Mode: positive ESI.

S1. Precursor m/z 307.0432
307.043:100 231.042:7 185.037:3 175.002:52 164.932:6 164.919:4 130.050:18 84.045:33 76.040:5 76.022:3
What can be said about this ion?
Neutral losses: C5H8O4 to 175.002. Fragments with one fitting formula: 130.050 C5H8NO3+, 84.045 C4H6NO+, 76.040 C2H6NO2+. Tentative formulas, best first: C8H12N4O7P+ 0.25. Observed at 0.5 min.

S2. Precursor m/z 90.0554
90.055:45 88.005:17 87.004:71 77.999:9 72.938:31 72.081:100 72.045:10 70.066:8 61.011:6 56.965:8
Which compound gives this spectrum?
Neutral losses: H2O to 72.045. Fragments with one fitting formula: 72.045 C3H6NO+. Observed at 0.6 min.

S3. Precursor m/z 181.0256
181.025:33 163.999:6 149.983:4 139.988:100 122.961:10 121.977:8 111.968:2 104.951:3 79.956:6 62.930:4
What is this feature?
Tentative formulas, best first: C5H10O5P+ 0.51. Top candidate: [M+H]+ of C5H9O5P. Observed at 0.6 min.

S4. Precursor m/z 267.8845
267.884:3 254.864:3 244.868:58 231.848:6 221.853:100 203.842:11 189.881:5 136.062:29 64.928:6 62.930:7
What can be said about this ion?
Likely inorganic or metal-containing ion. Estimated probability 0.80. Observed at 0.6 min.

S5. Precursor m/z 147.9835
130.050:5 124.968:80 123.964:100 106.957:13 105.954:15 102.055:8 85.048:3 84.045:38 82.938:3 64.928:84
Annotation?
Likely inorganic or metal-containing ion. Estimated probability 0.80. Observed at 0.6 min.

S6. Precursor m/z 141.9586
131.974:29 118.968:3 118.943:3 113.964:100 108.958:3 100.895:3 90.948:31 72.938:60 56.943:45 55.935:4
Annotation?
Likely inorganic or metal-containing ion. Estimated probability 0.80. Observed at 0.5 min.

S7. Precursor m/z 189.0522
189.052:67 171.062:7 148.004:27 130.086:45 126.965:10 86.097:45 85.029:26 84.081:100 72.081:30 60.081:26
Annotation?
Fragments with one fitting formula: 85.029 C4H5O2+, 84.081 C5H10N+, 72.081 C4H10N+. Observed at 0.4 min.

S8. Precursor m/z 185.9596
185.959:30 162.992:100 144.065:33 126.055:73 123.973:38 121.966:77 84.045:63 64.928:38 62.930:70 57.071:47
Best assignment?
Unknown. Observed at 0.6 min.

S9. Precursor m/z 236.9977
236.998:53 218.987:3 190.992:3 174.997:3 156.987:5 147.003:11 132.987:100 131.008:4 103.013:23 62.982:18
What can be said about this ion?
Tentative formulas, best first: C7H10O5PS+ 0.38; C8H10ClO4S+ 0.12. Observed at 0.5 min.

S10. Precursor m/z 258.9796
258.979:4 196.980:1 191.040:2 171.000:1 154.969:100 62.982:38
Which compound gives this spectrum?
Likely inorganic or metal-containing ion. Estimated probability 0.80. Observed at 0.5 min.

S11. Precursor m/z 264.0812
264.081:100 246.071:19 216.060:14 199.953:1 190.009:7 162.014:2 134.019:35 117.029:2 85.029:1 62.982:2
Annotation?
Neutral losses: H2O to 246.071. Tentative formulas, best first: C10H19NO3PS+ 0.18. Observed at 0.5 min.

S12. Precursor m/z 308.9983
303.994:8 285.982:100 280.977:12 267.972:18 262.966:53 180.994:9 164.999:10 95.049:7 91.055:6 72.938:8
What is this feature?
Likely inorganic or metal-containing ion. Estimated probability 0.80. Observed at 0.6 min.

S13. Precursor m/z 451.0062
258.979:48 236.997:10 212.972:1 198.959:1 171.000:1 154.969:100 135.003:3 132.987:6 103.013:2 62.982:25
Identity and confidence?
Likely inorganic or metal-containing ion. Estimated probability 0.80. Observed at 0.4 min.

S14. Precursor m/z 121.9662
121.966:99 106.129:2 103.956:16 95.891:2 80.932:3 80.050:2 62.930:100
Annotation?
Likely inorganic or metal-containing ion. Estimated probability 0.80. Observed at 0.6 min.

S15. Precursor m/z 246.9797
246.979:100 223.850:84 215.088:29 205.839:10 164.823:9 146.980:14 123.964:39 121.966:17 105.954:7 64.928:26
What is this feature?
Likely inorganic or metal-containing ion. Estimated probability 0.65. Observed at 0.6 min.

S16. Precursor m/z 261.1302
261.130:100[precursor] 219.174:1 205.122:3 163.112:1 159.116:1 145.101:1 135.080:1[C9H11O+ (CH11NaO5 lost)] 121.065:1[C8H9O+ (C2H13NaO5 lost)] 57.071:13[C4H9+]
Annotation?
[M+Na]+ of C10H22O6, probably pentaethylene glycol, OCCOCCOCCOCCOCCO. This ion alone may not settle the call. Estimated probability 0.84. Observed at 0.7 min.

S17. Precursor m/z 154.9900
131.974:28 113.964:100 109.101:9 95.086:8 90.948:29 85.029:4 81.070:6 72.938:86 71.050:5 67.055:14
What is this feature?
Likely inorganic or metal-containing ion. Estimated probability 0.80. Observed at 0.7 min.

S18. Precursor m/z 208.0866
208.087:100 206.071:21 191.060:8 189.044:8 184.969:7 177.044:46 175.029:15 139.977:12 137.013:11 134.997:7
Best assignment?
Neutral losses: NH3 to 191.060, CH5N to 177.044. Tentative formulas, best first: C13H10N3+ 0.77. Top candidate: [M+H]+ of C13H9N3. Observed at 0.6 min.

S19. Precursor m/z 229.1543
229.154:100[precursor] 170.081:1[C8H12NO3+ (C3H9N lost)] 142.086:28[C7H12NO2+ (C4H9NO lost)] 124.076:3[C7H10NO+ (C4H11NO2 lost)] 114.091:2[C6H12NO+ (C5H9NO2 lost)] 114.055:4[C5H8NO2+ (C6H13NO lost)] 70.066:28[C4H8N+ pyrrolinium (proline/pyrrolidine immonium)] 60.081:6[C3H10N+ protonated trimethylamine] 60.045:1 58.066:5[C3H8N+ (C8H13NO3 lost)]
Best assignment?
[M]+ of C11H21N2O3, probably Tmap, CC(C(=O)N1CCCC1C(=O)[O-])[N+](C)(C)C. Class: Carboxylic acids and derivatives. Estimated probability 0.70. Observed at 0.5 min.
Possible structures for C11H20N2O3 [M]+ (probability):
Tmap, CC(C(=O)N1CCCC1C(=O)[O-])[N+](C)(C)C 0.70
something else 0.30

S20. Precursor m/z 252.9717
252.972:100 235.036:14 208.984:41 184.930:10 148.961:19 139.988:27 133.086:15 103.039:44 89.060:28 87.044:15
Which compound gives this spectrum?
The ion is C4H7NaO9P+. This scan alone may not settle the call. Observed at 0.5 min.

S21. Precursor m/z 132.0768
132.077:49[precursor] 115.050:1 114.066:2 90.055:100[C3H8NO2+ (CH2N2 lost)] 87.056:4[C3H7N2O+ (CH3NO lost)] 86.097:10
Identity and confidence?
[M+H]+ of C4H9N3O2, probably Creatine, CN(CC(=O)O)C(=N)N. Class: Carboxylic acids and derivatives. Estimated probability 0.89. Observed at 0.5 min.
Possible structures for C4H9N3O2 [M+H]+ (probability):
Creatine, CN(CC(=O)O)C(=N)N 0.89
something else 0.11

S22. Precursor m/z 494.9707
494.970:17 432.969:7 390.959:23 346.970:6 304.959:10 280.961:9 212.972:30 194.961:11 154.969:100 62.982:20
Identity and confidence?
Likely inorganic or metal-containing ion. Estimated probability 0.80. Observed at 0.4 min.

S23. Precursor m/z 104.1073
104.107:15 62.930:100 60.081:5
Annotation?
The ion is C5H14NO+. Much of the strong signal is not assigned to this ion. Observed at 0.6 min.

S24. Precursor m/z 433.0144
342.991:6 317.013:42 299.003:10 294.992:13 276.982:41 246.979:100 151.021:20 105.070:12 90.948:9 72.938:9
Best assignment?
Likely iron adduct ion: FeC17H17N2O6S+. Estimated probability 0.51. Observed at 0.7 min.

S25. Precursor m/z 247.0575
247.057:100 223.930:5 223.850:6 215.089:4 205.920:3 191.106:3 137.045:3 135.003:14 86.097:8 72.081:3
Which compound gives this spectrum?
Fragments with one fitting formula: 86.097 C5H12N+. Observed at 0.5 min.

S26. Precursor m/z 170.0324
170.032:40[precursor] 152.051:5 152.022:75[C4H7KN3O+ (H2O lost)] 151.949:15 107.960:100 93.058:4
Best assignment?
[M+K]+ of C4H9N3O2, probably Creatine, CN(CC(=O)O)C(=N)N. Class: Carboxylic acids and derivatives. This ion alone may not settle the call. Estimated probability 0.83. Observed at 0.4 min.

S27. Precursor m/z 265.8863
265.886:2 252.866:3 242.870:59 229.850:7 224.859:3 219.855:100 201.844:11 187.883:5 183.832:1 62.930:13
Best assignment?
Likely inorganic or metal-containing ion. Estimated probability 0.80. Observed at 0.6 min.

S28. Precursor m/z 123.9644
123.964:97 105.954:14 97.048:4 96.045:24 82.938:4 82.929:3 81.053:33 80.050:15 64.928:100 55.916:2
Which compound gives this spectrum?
Neutral losses: H2O to 105.954. Observed at 0.6 min.

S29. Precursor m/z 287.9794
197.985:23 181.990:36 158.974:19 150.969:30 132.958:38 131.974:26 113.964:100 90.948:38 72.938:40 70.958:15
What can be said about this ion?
Likely inorganic or metal-containing ion. Estimated probability 0.80. Observed at 0.5 min.

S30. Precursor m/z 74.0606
74.061:100[precursor] 57.071:1 57.045:3 57.034:14[C3H5O+ (NH3 lost)] 56.050:31[C3H6N+ (H2O lost)]
Identity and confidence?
Best ion formula, uncertain: C3H8NO+. Estimated probability 0.89. Observed at 0.6 min.
Possible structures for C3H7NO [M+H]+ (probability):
2-aminoprop-2-en-1-ol, C=C(N)CO 0.15
N-Methylacetamide, CNC(C)=O 0.11
Propanamide, CCC(N)=O 0.09
3-aminoprop-2-en-1-ol, NC=CCO 0.08
Aminoacetone, CC(=O)CN 0.07
something else 0.50

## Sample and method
Mass spectrometer: q-exactive plus
Study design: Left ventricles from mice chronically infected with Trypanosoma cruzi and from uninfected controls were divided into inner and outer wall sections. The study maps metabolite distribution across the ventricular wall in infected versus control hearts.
Sample: run type: pooled QC
Study: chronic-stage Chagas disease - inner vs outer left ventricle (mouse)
